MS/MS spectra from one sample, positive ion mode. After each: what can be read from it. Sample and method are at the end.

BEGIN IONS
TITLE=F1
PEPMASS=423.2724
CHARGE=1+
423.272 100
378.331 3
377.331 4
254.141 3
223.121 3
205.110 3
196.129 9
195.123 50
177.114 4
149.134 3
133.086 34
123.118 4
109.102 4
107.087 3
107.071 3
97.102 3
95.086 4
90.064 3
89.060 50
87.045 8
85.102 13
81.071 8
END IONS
Not annotated. Eluted at 342 s.

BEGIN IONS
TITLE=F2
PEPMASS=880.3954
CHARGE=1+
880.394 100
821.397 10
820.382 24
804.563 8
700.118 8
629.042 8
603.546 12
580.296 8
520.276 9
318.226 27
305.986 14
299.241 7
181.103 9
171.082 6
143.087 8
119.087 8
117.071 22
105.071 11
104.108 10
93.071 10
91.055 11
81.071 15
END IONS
Unknown. Eluted at 304 s.

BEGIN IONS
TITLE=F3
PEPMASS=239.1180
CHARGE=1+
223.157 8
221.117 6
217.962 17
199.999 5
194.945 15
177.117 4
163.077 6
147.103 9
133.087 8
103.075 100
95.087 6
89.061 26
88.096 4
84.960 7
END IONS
No annotation. Eluted at 116 s.

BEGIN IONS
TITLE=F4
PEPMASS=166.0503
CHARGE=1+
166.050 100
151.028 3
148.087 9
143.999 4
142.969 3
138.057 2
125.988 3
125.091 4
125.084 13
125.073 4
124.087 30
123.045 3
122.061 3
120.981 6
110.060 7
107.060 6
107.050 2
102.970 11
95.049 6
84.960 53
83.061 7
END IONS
Composition C8H8NO3+; not identified further. This scan alone may not settle the call. Eluted at 314 s.

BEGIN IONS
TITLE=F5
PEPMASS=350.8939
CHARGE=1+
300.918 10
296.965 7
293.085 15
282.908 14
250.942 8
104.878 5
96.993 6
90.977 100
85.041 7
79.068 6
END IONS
Reads as inorganic or metal-containing ion. Eluted at 130 s.

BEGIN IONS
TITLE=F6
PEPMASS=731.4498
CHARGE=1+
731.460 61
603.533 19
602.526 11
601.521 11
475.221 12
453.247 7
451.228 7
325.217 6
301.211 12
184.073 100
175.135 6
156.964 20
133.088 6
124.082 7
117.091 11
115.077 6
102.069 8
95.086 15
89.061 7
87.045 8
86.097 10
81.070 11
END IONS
Unknown. Eluted at 320 s.

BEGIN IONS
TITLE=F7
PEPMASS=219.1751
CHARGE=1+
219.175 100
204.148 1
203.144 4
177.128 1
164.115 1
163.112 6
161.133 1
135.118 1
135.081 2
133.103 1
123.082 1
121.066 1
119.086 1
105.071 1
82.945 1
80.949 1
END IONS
Likely formula C15H22O ([M+H]+, ion C15H23O+). Eluted at 318 s.
Annotated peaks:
- 219.175 C15H23O+ precursor
- 203.144 C14H19O+ (loss of CH4)
- 177.128 C12H17O+ (loss of C3H6)
- 163.112 C11H15O+ (loss of C4H8)
- 161.133 C12H17+ (loss of C3H6O)
- 135.081 C9H11O+ (loss of C6H12)
- 119.086 C9H11+

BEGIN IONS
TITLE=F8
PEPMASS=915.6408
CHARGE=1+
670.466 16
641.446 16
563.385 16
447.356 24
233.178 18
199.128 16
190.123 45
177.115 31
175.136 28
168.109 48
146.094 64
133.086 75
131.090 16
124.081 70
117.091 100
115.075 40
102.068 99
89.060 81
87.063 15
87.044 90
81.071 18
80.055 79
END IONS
Unknown. Eluted at 394 s.

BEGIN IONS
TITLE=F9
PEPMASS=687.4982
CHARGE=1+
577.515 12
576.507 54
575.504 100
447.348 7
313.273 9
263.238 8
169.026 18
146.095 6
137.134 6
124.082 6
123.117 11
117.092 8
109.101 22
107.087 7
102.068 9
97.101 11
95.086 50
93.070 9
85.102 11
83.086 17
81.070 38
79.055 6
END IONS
Likely formula C38H71O8P ([M+H]+, ion C38H72O8P+). Class: Glycerophospholipids. Eluted at 314 s.
Chance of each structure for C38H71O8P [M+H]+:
- CCCCCC=CCC=CCCCCCCCC(=O)OC(COC(=O)CCCCCCCCCCCCCCC)COP(=O)(O)OC 21%
- CCCCCCCC=CCCCCCCCC(=O)OCC(COP(=O)(O)OC)OC(=O)CCCCCCCC=CCCCCCCC 5%
- not listed 74%
Annotated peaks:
- 575.504 C37H67O4+
- 447.348 C28H47O4+
- 313.273 C19H37O3+
- 263.238 C18H31O+
- 169.026 C4H10O5P+
- 123.117 C9H15+
- 109.101 C8H13+
- 97.101 C7H13+
- 95.086 C7H11+
- 93.070 C7H9+
- 85.102 C6H13+
- 83.086 C6H11+
- 81.070 C6H9+
- 79.055 C6H7+

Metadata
Organism or sample type: Zea mays with Bacillus subtilis
MS platform: Q-Exactive
Preparation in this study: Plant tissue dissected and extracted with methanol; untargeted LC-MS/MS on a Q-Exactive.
Material: corn plant tissue
Extract: methanol
Treatment: Bacillus subtilis inoculation
Project: Corn-Bacillus Interaction V
